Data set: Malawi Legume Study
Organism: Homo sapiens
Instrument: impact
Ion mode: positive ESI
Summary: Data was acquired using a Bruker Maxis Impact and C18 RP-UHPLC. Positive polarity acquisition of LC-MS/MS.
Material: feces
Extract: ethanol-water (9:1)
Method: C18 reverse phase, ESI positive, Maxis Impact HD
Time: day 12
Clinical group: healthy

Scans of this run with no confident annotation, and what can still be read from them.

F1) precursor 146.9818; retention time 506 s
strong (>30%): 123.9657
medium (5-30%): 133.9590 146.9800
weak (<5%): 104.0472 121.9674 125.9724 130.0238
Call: Reads as inorganic or metal-containing ion.

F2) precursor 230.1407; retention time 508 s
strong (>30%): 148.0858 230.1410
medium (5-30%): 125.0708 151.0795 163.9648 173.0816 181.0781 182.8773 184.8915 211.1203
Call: Ion formula probably C12H16N5+. This ion alone may not settle the call.

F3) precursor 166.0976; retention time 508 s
strong (>30%): 124.0871 [C6H10N3+] 166.0976 [precursor]
medium (5-30%): 83.0608 [C4H7N2+] 125.0804 149.0810
weak (<5%): 84.0447 [C4H6NO+] 85.0398 108.0639 109.0790 122.0700
Call: Likely formula C8H11N3O ([M+H]+, ion C8H12N3O+). A better scan would help confirm this.
Chance of each structure for C8H11N3O [M+H]+: N-(2,5-dimethylpyrimidin-4-yl)acetamide, CC(=O)Nc1nc(C)ncc1C (in silico) 0.06; N-(2,6-dimethylpyrimidin-4-yl)acetamide, CC(=O)Nc1cc(C)nc(C)n1 (in silico) 0.04; N-(4,6-dimethylpyrimidin-2-yl)acetamide, CC(=O)Nc1nc(C)cc(C)n1 0.04; other 0.86

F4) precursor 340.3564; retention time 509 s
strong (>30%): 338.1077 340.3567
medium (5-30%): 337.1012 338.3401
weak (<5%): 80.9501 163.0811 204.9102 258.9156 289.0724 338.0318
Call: Ion formula probably C22H46NO+. A better scan would help confirm this.

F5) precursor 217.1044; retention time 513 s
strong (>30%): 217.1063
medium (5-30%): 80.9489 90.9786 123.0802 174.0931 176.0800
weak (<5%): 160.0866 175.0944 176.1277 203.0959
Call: Reads as inorganic or metal-containing ion. A better scan would help confirm this.

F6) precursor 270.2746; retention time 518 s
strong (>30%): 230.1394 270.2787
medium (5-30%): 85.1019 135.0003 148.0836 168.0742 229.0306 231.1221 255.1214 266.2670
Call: No confident match or formula.

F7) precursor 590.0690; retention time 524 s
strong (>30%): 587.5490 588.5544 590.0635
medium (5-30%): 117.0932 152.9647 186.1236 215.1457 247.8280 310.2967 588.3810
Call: Reads as inorganic or metal-containing ion.

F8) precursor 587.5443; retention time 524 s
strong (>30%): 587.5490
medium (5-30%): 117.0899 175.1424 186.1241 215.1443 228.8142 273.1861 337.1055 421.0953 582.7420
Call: Ion formula probably C36H72N2NaO2+. This ion alone may not settle the call.

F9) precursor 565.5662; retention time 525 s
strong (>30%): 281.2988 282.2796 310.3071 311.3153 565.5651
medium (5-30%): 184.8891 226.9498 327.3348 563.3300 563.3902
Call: Ion formula probably C36H73N2O2+.

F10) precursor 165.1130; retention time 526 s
strong (>30%): 124.0867 [C6H10N3+] 165.1125 [precursor]
medium (5-30%): 83.0606 [C4H7N2+] 107.0622 120.0786 123.0894 124.0601 125.0818 [C5H9N4+] 136.0846 148.0871 [C8H10N3+]
Call: Ion formula probably C8H13N4+. A better scan would help confirm this.

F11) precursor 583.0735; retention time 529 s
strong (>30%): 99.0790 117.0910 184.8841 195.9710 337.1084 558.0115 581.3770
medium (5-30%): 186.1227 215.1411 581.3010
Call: Reads as inorganic or metal-containing ion. A better scan would help confirm this.

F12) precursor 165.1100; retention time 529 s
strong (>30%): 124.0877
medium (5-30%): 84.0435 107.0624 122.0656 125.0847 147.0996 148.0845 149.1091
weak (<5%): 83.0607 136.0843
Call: Tentative formulas, best first: C6H14N4Na+, score 0.10. Precursor loses NH3 to 148.0845.

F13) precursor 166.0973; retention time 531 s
strong (>30%): 124.0868 [C6H10N3+] 166.0970 [precursor]
medium (5-30%): 125.0748 148.0858 [C8H10N3+]
weak (<5%): 83.0604 [C4H7N2+] 84.0427 107.0630 108.0608 138.0950 149.0691
Call: Likely formula C8H11N3O ([M+H]+, ion C8H12N3O+). A better scan would help confirm this.

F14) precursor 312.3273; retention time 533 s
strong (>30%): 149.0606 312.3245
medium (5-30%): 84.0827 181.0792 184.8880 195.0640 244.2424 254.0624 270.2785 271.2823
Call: Ion formula probably C20H42NO+. A better scan would help confirm this. Some main peaks are unassigned, so the spectrum may be mixed.

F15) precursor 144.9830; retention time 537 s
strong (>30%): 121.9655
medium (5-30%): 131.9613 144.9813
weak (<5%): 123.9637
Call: Ion formula probably C5H2N2NaS+. This spectrum alone may not be enough to confirm it. Some main peaks are unassigned, so the spectrum may be mixed.

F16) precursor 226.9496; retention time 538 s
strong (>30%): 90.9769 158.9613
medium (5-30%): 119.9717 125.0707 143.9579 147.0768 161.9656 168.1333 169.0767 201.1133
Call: Reads as inorganic or metal-containing ion.

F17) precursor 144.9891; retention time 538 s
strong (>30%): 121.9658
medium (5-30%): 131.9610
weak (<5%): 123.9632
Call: Reads as inorganic or metal-containing ion.

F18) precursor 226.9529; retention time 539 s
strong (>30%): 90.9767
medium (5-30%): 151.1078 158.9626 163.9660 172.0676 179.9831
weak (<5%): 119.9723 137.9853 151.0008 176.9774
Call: Likely salt cluster ion: C3H3O6Na4+. A better scan would help confirm this.

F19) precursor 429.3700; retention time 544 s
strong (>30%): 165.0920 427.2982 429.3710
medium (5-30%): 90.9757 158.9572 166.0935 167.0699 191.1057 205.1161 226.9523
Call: Ion formula C29H49O2+; adduct and structure open. A better scan would help confirm this.

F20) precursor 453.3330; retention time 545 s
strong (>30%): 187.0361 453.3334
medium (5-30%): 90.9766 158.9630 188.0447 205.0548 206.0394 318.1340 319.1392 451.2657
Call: Ion formula probably C30H45O3+. A better scan would help confirm this.

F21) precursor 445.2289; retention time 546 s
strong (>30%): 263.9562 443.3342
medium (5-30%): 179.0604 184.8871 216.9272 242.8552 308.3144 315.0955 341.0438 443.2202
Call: Unassigned.

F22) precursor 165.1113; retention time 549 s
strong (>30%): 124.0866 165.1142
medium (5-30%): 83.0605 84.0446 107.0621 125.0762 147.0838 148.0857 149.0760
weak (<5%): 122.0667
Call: Tentative formulas, best first: C6H14N4Na+, score 0.16. Precursor loses NH3 to 148.0857. Low-mass fragments fit 83.0605 C4H7N2+.

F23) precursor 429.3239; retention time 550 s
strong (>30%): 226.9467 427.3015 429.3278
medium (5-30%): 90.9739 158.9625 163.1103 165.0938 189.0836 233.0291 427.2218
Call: No confident match or formula.

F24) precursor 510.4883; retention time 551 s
strong (>30%): 236.2389 [C16H30N+] 264.2675 [C18H34N+] 492.4784 [C32H62NO2+] 493.4737
medium (5-30%): 184.8856 224.2402 237.2368 337.1067 474.4644 [C32H60NO+] 508.3278
Call: Likely formula C32H63NO3 ([M+H]+, ion C32H64NO3+).

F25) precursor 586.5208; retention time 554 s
strong (>30%): 264.2674 [C18H34N+] 568.5074 [C38H66NO2+]
medium (5-30%): 226.9535 365.1437 368.9913 569.5197 583.3621 583.4193 583.8662 584.4029
Call: Likely the lipid Cer 38:5;O2 (C38H67NO3, [M+H]+).

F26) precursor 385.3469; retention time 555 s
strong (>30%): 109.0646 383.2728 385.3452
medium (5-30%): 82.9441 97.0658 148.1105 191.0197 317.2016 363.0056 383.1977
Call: Ion formula probably C27H45O+.

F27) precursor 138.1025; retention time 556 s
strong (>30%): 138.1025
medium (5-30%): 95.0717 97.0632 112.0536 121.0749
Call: Likely formula C7H11N3 ([M+H]+, ion C7H12N3+).

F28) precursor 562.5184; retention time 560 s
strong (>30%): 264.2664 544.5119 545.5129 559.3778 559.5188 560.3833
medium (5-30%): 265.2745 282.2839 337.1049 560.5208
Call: Ion formula C36H68NO3+; adduct and structure open. A better scan would help confirm this.

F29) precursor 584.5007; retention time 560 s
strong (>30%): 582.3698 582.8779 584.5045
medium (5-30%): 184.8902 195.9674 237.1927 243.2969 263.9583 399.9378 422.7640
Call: Ion formula C36H67NNaO3+; adduct and structure open. This ion alone may not settle the call.

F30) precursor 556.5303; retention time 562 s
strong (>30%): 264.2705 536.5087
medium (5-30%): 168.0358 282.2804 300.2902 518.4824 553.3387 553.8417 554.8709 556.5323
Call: Tentatively the lipid Cer 34:0;O3 (C34H69NO4, [M+H]+).

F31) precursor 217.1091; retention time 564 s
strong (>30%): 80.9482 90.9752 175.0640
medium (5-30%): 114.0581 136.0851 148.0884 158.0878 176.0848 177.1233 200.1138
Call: Reads as inorganic or metal-containing ion. A better scan would help confirm this.

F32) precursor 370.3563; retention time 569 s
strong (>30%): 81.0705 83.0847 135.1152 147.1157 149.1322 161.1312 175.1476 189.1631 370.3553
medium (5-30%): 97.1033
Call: Ion formula probably C27H45+. The selected precursor is its M+1 isotope peak.

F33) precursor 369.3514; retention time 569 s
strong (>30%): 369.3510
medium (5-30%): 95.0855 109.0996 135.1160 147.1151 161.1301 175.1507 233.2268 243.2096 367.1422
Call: Ion formula C27H45+; adduct and structure open.

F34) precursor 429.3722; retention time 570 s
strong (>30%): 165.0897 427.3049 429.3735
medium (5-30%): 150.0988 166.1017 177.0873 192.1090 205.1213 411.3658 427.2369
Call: Ion formula probably C29H49O2+.
